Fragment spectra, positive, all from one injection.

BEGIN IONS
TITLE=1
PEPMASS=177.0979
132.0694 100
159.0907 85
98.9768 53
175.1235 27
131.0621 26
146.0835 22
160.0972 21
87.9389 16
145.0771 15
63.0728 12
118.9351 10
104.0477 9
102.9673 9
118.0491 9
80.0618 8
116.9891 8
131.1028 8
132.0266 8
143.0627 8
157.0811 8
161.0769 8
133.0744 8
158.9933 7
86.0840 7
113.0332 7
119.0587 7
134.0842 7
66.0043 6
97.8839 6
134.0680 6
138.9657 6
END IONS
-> Fragments with one fitting formula: 118.0491 C4H8NO3+. tR 0.5 min.

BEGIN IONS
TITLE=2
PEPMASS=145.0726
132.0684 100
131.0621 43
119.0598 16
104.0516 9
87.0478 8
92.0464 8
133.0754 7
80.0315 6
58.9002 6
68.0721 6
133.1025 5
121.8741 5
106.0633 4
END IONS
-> Likely formula C9H8N2 ([M+H]+, ion C9H9N2+). tR 0.7 min.
Peak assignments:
- 106.0633: C7H8N+ (C2HN lost)
- 119.0598: C7H7N2+ (C2H2 lost)

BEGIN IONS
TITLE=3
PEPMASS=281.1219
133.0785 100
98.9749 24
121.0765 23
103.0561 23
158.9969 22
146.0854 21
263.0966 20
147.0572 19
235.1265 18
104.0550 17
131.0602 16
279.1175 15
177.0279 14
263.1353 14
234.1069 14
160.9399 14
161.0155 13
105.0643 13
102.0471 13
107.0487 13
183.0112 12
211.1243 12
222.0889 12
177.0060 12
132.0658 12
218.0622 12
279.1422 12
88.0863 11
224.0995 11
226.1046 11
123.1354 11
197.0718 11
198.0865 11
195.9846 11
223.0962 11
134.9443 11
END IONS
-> Fragments with one fitting formula: 105.0643 C3H9N2O2+, 88.0863 C3H10N3+. tR 3.2 min.

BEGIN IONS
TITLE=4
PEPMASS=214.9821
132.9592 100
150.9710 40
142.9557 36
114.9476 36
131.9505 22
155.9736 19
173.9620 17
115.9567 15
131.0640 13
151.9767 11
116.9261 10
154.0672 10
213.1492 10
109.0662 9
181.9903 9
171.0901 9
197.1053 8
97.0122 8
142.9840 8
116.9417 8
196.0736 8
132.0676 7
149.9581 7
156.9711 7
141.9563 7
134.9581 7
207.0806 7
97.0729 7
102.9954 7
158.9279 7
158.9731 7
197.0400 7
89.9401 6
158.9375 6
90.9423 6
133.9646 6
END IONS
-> Reads as inorganic or metal-containing ion. tR 3.5 min.

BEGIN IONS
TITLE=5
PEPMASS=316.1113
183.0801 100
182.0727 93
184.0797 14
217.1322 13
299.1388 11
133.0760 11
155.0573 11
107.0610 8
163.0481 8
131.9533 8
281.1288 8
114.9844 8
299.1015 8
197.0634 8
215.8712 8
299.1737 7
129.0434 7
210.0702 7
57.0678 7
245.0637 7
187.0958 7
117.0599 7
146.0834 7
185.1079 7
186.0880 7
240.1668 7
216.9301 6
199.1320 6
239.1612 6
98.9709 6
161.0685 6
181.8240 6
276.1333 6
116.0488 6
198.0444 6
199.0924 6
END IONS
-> Formula candidates: C12H18N3O7+ (64% of fragment height). tR 3.5 min.

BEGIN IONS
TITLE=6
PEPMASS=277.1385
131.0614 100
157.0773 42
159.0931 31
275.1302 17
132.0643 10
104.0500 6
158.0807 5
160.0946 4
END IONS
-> Formula candidates: C11H21N2O6+ (77% of fragment height). tR 3.8 min.

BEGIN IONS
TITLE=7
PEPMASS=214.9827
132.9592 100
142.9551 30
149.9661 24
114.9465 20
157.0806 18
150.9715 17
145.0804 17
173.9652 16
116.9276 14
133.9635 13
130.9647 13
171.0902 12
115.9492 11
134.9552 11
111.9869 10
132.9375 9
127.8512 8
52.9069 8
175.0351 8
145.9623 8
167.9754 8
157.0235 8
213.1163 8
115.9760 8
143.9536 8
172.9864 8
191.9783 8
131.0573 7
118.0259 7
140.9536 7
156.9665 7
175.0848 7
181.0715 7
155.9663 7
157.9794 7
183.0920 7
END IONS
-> Reads as inorganic or metal-containing ion. A better scan would help confirm this. tR 4.1 min.

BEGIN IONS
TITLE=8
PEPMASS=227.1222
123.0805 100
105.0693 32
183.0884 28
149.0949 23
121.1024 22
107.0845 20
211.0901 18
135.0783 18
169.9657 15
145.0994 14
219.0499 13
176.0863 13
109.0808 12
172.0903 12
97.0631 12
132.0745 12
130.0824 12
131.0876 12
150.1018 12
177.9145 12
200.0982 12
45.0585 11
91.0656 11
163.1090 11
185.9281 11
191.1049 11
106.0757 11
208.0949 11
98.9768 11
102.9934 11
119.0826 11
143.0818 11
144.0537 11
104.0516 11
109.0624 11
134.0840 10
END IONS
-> Mass differences fit CH2O2 + H2O to 163.1090. Fragments with one fitting formula: 121.1024 C9H13+. tR 4.1 min.

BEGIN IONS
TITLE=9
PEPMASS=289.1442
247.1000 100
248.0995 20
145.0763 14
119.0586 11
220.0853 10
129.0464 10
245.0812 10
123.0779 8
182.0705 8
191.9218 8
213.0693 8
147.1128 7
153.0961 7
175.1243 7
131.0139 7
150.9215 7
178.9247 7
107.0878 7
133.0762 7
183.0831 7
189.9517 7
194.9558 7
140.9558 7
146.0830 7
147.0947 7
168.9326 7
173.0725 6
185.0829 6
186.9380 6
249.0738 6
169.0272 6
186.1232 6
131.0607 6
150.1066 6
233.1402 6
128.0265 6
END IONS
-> Formula candidates: C18H17N4+ (57% of fragment height). Mass differences fit C3H6 to 247.1000. tR 4.2 min.

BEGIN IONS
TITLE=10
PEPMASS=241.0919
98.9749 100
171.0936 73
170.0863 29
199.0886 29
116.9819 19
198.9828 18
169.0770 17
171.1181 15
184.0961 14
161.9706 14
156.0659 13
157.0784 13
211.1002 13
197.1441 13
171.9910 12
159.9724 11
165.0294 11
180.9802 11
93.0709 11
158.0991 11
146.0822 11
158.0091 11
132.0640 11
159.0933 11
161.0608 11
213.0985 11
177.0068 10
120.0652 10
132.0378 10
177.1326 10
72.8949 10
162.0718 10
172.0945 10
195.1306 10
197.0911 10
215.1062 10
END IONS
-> Mass differences fit CO to 213.0985. Fragments with one fitting formula: 132.0640 C5H10NO3+, 120.0652 C4H10NO3+, 93.0709 C7H9+. tR 4.6 min.

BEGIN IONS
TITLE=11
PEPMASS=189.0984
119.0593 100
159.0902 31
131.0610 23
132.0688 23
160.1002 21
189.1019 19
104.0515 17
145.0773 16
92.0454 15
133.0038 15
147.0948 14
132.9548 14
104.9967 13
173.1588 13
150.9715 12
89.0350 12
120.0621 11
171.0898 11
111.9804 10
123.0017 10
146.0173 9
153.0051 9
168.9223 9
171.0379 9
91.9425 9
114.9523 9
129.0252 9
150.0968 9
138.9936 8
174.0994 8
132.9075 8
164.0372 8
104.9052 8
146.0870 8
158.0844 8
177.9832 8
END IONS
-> Mass differences fit H2O to 171.0898, CH2O to 159.0902. tR 4.7 min.

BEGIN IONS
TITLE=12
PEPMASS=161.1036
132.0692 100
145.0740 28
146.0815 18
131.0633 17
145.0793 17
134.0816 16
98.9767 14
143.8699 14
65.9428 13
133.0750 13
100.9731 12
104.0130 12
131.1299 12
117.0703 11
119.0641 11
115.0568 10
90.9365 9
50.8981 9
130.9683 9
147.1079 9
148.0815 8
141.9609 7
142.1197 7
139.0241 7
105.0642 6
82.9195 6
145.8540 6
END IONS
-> Fragments with one fitting formula: 105.0642 C3H9N2O2+. tR 4.8 min.

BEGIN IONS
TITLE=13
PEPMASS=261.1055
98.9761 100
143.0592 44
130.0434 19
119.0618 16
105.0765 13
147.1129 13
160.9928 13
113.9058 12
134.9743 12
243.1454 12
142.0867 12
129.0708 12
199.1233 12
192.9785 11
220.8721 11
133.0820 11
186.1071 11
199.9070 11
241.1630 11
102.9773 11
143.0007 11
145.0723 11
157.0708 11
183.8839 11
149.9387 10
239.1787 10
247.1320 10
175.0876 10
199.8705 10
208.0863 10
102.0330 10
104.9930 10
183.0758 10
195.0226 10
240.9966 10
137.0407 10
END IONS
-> Formula candidates: C14H17N2OS+ (44% of fragment height). tR 5.7 min.

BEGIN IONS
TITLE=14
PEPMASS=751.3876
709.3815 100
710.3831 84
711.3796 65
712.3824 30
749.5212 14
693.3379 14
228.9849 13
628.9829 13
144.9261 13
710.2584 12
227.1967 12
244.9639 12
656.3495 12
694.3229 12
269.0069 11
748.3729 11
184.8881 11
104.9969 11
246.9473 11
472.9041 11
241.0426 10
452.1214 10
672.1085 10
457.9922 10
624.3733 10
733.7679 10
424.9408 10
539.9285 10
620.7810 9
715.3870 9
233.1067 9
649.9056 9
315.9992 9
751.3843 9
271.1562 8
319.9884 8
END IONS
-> Mass differences fit C2H2O to 709.3815. tR 9.1 min.

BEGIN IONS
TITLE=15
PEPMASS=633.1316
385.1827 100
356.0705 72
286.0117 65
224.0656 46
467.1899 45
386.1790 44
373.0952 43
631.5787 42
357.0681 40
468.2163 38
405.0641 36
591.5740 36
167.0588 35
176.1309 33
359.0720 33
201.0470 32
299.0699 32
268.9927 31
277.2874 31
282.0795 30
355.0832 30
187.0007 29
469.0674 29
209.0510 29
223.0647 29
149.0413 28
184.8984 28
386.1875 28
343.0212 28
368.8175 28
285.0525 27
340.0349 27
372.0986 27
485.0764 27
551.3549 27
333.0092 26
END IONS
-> Tentative composition C27H30NaO16+. This ion alone may not settle the call. tR 9.8 min.

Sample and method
Instrument: impact
Preparation in this study: Sea surface water extracted on C18 or carbon solid phase; aerosol collected as sea spray; injections of 5-20 uL; reversed-phase LC on Bruker maXis Impact QTOF.
Material: sea spray aerosol
Extract: aerosol headspace collection
Method: injection 5 uL
Study: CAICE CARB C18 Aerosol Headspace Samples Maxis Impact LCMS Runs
Keywords: CAICE
